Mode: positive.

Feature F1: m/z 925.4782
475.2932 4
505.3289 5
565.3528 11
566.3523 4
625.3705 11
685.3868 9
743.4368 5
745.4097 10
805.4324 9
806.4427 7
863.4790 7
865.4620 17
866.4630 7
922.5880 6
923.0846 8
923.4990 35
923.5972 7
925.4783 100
Tentative composition C45H74NaO18+. A better scan would help confirm this. Observed at 6.8 min.
Fragment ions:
  685.3868 = C37H58NaO10+
  745.4097 = C39H62NaO12+
  863.4790 = C44H72NaO15+
  925.4783 = precursor

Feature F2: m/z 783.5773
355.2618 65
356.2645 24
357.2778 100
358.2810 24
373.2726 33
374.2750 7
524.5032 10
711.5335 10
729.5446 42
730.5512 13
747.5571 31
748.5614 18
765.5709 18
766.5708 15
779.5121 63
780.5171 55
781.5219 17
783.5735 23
Losses from the precursor: 2 H2O to 747.5571, 3 H2O to 729.5446. Observed at 6.8 min.

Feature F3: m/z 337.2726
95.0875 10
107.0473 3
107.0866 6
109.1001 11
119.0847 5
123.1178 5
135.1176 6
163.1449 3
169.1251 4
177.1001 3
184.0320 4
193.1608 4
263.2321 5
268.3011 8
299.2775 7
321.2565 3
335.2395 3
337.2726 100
Tentative composition C21H37O3+. Observed at 6.9 min.

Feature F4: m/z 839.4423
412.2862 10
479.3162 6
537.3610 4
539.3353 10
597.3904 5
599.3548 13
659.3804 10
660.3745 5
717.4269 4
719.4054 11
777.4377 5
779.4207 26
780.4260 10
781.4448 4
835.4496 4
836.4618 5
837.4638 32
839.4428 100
Tentative composition C41H68NaO16+. A better scan would help confirm this. Observed at 6.7 min.
Fragment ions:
  479.3162 = C24H47O9+
  537.3610 = C27H53O10+
  599.3548 = C33H52NaO8+
  659.3804 = C30H59O15+
  717.4269 = C33H65O16+
  777.4377 = C40H66NaO13+
  839.4428 = precursor

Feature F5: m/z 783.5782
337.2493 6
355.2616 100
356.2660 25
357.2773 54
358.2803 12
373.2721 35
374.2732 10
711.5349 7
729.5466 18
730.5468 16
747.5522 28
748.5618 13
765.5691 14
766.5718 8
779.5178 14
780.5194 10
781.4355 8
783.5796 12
[M+H]+ of C48H78O8; a weak lead is CC(CCC(=O)O)C1CCC2C3C(O)CC4CC(OC(=O)CCC(C)C5CCC6C7C(O)CC8CC(O)CCC8(C)C7CC(O)C56C)CCC4(C)C3CCC12C or something close to it. Observed at 6.8 min.
Fragment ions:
  337.2493 = C24H33O+
  355.2616 = C24H35O2+
  357.2773 = C24H37O2+
  373.2721 = C24H37O3+
  711.5349 = C48H71O4+
  729.5466 = C48H73O5+
  747.5522 = C48H75O6+
  783.5796 = precursor
Candidates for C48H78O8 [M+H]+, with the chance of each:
  CC(CCC(=O)O)C1CCC2C3C(O)CC4CC(OC(=O)CCC(C)C5CCC6C7C(O)CC8CC(O)CCC8(C)C7CC(O)C56C)CCC4(C)C3CCC12C: 0.42
  CC(CCC(=O)OC1CCC2(C)C(C1)CC(O)C1C2CC(O)C2(C)C(C(C)CCC(=O)O)CCC12)C1CCC2C3CCC4CC(O)CCC4(C)C3CC(O)C12C: 0.12
  CC(CCC(=O)OC1CCC2(C)C(C1)CC(O)C1C2CC(O)C2(C)C(C(C)CCC(=O)O)CCC12)C1CCC2C3C(O)CC4CC(O)CCC4(C)C3CCC12C: 0.07
  none of these: 0.39

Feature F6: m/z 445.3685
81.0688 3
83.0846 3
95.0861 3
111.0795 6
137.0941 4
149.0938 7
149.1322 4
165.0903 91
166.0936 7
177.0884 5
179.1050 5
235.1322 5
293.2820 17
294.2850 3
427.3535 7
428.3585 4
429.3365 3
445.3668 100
Likely formula C29H48O3 ([M+H]+, ion C29H49O3+). Likely class: Prenol lipids. Observed at 7.0 min.
Fragment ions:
  111.0795 = C7H11O+
  149.1322 = C11H17+
  165.0903 = C10H13O2+
  179.1050 = C11H15O2+
  235.1322 = C14H19O3+
  293.2820 = C20H37O+
  427.3535 = C29H47O2+
  445.3668 = precursor
Candidates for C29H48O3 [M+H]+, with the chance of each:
  Cc1c(C)c2c(c(C)c1O)CC(=O)C(C)(CCCC(C)CCCC(C)CCCC(C)C)O2: 0.06
  Cc1c(C)c2c(c(C)c1O)CCC(C)(CCCC(C)CCCC(C)CCCC(C)C=O)O2 (in silico): 0.03
  Cc1c(C)c2c(c(C)c1O)CCC(C)(C(=O)CCC(C)CCCC(C)CCCC(C)C)O2 (in silico): 0.03
  none of these: 0.88

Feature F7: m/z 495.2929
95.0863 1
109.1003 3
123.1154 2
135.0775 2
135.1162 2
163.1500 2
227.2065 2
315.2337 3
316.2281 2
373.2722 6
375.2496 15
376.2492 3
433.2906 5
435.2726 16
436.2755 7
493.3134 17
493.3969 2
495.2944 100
Tentative composition C25H44NaO8+. A better scan would help confirm this. Observed at 6.7 min.
Fragment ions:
  95.0863 = C7H11+
  109.1003 = C8H13+
  123.1154 = C9H15+
  135.0775 = C7H12NaO+
  135.1162 = C10H15+
  433.2906 = C24H42NaO5+
  495.2944 = precursor

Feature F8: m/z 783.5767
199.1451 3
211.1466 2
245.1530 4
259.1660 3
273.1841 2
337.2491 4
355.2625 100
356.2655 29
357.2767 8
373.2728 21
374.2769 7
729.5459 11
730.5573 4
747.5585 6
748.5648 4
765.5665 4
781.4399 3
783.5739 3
[M+H]+ of C48H78O8; a weak lead is CC(CCC(=O)O)C1CCC2C3C(O)CC4CC(OC(=O)CCC(C)C5CCC6C7C(O)CC8CC(O)CCC8(C)C7CC(O)C56C)CCC4(C)C3CCC12C or something close to it. Observed at 6.7 min.
Fragment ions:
  355.2625 = C24H35O2+
  357.2767 = C24H37O2+
  373.2728 = C24H37O3+
  729.5459 = C48H73O5+
  783.5739 = precursor
Candidates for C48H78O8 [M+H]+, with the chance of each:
  CC(CCC(=O)O)C1CCC2C3C(O)CC4CC(OC(=O)CCC(C)C5CCC6C7C(O)CC8CC(O)CCC8(C)C7CC(O)C56C)CCC4(C)C3CCC12C: 0.42
  CC(CCC(=O)OC1CCC2(C)C(C1)CC(O)C1C2CC(O)C2(C)C(C(C)CCC(=O)O)CCC12)C1CCC2C3CCC4CC(O)CCC4(C)C3CC(O)C12C: 0.12
  CC(CCC(=O)OC1CCC2(C)C(C1)CC(O)C1C2CC(O)C2(C)C(C(C)CCC(=O)O)CCC12)C1CCC2C3C(O)CC4CC(O)CCC4(C)C3CCC12C: 0.07
  none of these: 0.39

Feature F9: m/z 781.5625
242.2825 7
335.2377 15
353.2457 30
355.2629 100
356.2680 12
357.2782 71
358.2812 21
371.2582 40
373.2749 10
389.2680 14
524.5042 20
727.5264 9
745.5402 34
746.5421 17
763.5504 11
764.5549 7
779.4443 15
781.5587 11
Likely formula C48H76O8 ([M+H]+, ion C48H77O8+). Likely class: Steroids and steroid derivatives. Observed at 6.9 min.
Fragment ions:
  335.2377 = C24H31O+
  353.2457 = C24H33O2+
  355.2629 = C24H35O2+
  357.2782 = C24H37O2+
  371.2582 = C24H35O3+
  373.2749 = C24H37O3+
  389.2680 = C24H37O4+
  727.5264 = C48H71O5+
  745.5402 = C48H73O6+
  763.5504 = C48H75O7+
  781.5587 = precursor

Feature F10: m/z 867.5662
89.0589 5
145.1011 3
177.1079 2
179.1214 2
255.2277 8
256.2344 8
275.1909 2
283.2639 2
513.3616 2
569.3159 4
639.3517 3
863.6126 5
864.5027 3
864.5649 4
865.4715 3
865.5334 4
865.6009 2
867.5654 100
Tentative composition C42H84NaO16+. Another ion of the same compound would help confirm this. Observed at 6.8 min.

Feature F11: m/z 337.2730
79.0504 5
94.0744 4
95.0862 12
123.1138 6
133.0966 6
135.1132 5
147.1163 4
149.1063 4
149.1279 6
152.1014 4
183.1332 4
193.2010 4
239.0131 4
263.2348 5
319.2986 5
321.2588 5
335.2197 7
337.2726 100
The ion is C21H37O3+. Observed at 6.8 min.

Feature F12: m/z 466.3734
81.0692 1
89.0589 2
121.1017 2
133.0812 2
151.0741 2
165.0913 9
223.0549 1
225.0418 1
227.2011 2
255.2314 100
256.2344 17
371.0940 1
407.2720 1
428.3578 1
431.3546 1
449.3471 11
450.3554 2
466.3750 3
[M+NH4]+ of C24H48O7; a weak lead is CCCCCCCCCCCCCC(=O)OCCOCCOCCOCCOCCO or something close to it. Likely class: Fatty Acyls. Observed at 6.9 min.
Fragment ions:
  165.0913 = C10H13O2+
  255.2314 = C16H31O2+
  449.3471 = C24H49O7+
  466.3750 = precursor
Candidates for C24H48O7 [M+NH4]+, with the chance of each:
  CCCCCCCCCCCCCC(=O)OCCOCCOCCOCCOCCO: 0.66
  none of these: 0.34

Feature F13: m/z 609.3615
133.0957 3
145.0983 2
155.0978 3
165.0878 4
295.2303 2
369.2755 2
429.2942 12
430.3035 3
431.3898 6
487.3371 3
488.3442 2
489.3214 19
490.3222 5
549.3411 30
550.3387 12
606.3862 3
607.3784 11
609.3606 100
Losses from the precursor: C2H4O2 to 549.3411, C6H12O6 to 429.2942. By mass alone: 133.0957 C5H13N2O2+. Observed at 7.0 min.

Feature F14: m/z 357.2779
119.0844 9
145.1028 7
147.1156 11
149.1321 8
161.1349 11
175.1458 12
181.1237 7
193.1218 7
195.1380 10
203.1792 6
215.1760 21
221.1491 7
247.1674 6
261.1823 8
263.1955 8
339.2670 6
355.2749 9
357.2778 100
The ion is C24H37O2+. May be an in-source fragment. Observed at 6.7 min.

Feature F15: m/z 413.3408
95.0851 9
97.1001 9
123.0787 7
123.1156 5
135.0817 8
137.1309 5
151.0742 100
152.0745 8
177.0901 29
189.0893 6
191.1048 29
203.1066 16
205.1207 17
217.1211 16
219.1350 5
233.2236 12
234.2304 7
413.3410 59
[M+H]+ of C28H44O2; a weak lead is CC(C)=CCCC(C)CCCC(C)=CCCC1(C)CCc2cc(O)c(C)c(C)c2O1 or something close to it. Likely class: Prenol lipids. Observed at 6.7 min.
Fragment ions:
  95.0851 = C7H11+
  97.1001 = C7H13+
  123.0787 = C8H11O+
  123.1156 = C9H15+
  137.1309 = C10H17+
  151.0742 = C9H11O2+
  177.0901 = C11H13O2+
  189.0893 = C12H13O2+
  191.1048 = C12H15O2+
  203.1066 = C13H15O2+
  205.1207 = C13H17O2+
  217.1211 = C14H17O2+
  219.1350 = C14H19O2+
  233.2236 = C17H29+
  413.3410 = precursor
Candidates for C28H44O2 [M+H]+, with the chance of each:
  CC(C)=CCCC(C)CCCC(C)=CCCC1(C)CCc2cc(O)c(C)c(C)c2O1: 0.37
  CC(=CCCC1(C)CCc2c(C)c(O)cc(C)c2O1)CCC=C(C)CCCC(C)C: 0.20
  C=CC(C(C)CCC=C(C)CCCC(C)C)C1(C)CCc2c(C)c(O)cc(C)c2O1: 0.03
  none of these: 0.40

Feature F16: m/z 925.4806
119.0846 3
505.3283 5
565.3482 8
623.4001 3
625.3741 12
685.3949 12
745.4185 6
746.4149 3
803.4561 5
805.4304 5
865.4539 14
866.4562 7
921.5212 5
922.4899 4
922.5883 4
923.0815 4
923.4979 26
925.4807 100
Tentative composition C45H74NaO18+. A better scan would help confirm this. Observed at 6.8 min.
Fragment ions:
  119.0846 = C9H11+
  623.4001 = C31H59O12+
  925.4807 = precursor

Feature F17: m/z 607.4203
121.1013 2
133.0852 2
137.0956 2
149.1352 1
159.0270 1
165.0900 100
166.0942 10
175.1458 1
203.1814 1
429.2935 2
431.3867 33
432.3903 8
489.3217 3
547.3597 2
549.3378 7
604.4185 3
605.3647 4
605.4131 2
Likely formula C35H58O8 ([M+H]+, ion C35H59O8+). Likely class: Prenol lipids. Observed at 7.0 min.
Fragment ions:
  165.0900 = C10H13O2+
  431.3867 = C29H51O2+
  549.3378 = C31H49O8+
Candidates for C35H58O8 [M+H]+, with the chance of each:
  Cc1c(C)c2c(c(C)c1OC1OC(C(=O)O)C(O)C(O)C1O)CCC(C)(CCCC(C)CCCC(C)CCCC(C)C)O2 (in silico): 0.20
  none of these: 0.80

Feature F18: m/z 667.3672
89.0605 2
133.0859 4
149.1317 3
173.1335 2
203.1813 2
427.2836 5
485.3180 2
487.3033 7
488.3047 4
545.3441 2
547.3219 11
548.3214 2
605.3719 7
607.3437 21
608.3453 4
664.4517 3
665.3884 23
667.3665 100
Losses from the precursor: C2H4O2 to 607.3437, C6H12O6 to 487.3033. By mass alone: 149.1317 C11H17+, 89.0605 C4H9O2+. Observed at 6.7 min.

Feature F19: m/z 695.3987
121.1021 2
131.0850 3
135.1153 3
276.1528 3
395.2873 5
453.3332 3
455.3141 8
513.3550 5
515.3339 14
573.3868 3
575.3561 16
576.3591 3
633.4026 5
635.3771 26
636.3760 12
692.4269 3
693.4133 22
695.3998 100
Tentative composition C35H60NaO12+. A better scan would help confirm this. Observed at 7.0 min.
Fragment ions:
  131.0850 = C10H11+
  135.1153 = C10H15+
  395.2873 = C25H40NaO2+
  453.3332 = C28H46NaO3+
  455.3141 = C27H44NaO4+
  515.3339 = C29H48NaO6+
  695.3998 = precursor

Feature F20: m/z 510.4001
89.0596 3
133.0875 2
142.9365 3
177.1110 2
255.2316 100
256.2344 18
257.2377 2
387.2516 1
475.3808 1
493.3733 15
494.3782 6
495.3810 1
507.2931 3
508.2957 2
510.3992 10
[M+NH4]+ of C26H52O8; a weak lead is CCCCCCCCCCCCCC(=O)OCCOCCOCCOCCOCCOCCO or something close to it. Observed at 6.9 min.
Fragment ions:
  255.2316 = C16H31O2+
  493.3733 = C26H53O8+
  510.3992 = precursor
Candidates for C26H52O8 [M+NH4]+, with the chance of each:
  CCCCCCCCCCCCCC(=O)OCCOCCOCCOCCOCCOCCO: 0.60
  none of these: 0.40

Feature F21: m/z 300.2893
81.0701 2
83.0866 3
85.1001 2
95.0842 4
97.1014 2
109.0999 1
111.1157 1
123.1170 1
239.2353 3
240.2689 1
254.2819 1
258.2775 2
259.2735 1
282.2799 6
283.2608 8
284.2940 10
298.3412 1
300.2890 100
The ion is C18H38NO2+. Likely class: Organonitrogen compounds. Observed at 6.7 min.
Fragment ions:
  81.0701 = C6H9+
  85.1001 = C6H13+
  95.0842 = C7H11+
  97.1014 = C7H13+
  109.0999 = C8H13+
  111.1157 = C8H15+
  123.1170 = C9H15+
  239.2353 = C16H31O+
  240.2689 = C16H34N+
  254.2819 = C17H36N+
  258.2775 = C16H36NO+
  282.2799 = C18H36NO+
  283.2608 = C18H35O2+
  300.2890 = precursor

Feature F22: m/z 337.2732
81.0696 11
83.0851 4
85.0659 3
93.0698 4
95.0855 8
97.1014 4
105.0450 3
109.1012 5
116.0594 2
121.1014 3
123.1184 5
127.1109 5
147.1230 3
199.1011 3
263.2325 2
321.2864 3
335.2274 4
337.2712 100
By mass alone: 147.1230 C5H15N4O+, 121.1014 C9H13+, 109.1012 C8H13+, 97.1014 C7H13+, 95.0855 C7H11+, 93.0698 C7H9+, 83.0851 C6H11+, 81.0696 C6H9+. Observed at 6.8 min.

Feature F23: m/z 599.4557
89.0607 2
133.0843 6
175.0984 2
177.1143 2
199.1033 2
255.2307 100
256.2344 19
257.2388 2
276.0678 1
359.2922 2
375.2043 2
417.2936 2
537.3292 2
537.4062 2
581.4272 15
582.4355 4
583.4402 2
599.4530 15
Tentative composition C40H59N2O2+. The call may need more than this one scan. Observed at 6.9 min.
Fragment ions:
  255.2307 = C16H31O2+
  599.4530 = precursor
Candidates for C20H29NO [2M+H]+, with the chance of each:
  2-Undecyl-4(1H)-quinolinone, CCCCCCCCCCCc1cc(=O)c2ccccc2[nH]1: 0.28
  none of these: 0.72

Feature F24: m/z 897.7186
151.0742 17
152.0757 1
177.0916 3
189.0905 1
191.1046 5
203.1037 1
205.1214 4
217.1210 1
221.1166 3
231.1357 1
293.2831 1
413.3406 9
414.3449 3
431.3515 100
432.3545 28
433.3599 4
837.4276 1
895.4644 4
Tentative composition C56H97O8+. Observed at 6.7 min.
Fragment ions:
  151.0742 = C9H11O2+
  191.1046 = C12H15O2+
  413.3406 = C28H45O2+
  431.3515 = C28H47O3+

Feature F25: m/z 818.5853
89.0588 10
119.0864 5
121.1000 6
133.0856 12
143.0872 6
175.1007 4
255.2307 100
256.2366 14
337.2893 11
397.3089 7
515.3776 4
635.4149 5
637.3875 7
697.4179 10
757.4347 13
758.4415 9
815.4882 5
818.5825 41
[M+NH4]+ of C40H80O15; a weak lead is CCCCCCCCCCCCCC(=O)OCCOCCOCCOCCOCCOCCOCCOCCOCCOCCOCCOCCOCCO or something close to it. Observed at 6.8 min.
Fragment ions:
  89.0588 = C4H9O2+
  121.1000 = C9H13+
  133.0856 = C6H13O3+
  255.2307 = C16H31O2+
  337.2893 = C25H37+
  397.3089 = C27H41O2+
  818.5825 = precursor
Candidates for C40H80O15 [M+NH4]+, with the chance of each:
  CCCCCCCCCCCCCC(=O)OCCOCCOCCOCCOCCOCCOCCOCCOCCOCCOCCOCCOCCO: 0.65
  none of these: 0.35

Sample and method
Organism or sample type: Homo sapiens
MS platform: maXis
Preparation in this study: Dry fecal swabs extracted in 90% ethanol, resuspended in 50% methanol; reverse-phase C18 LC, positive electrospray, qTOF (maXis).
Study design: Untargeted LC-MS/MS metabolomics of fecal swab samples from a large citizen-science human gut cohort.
Clinical group: unhealthy (not otherwise specified)
Material: feces
Extract: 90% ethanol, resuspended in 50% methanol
Project: AmericanGut3K dataset
Repository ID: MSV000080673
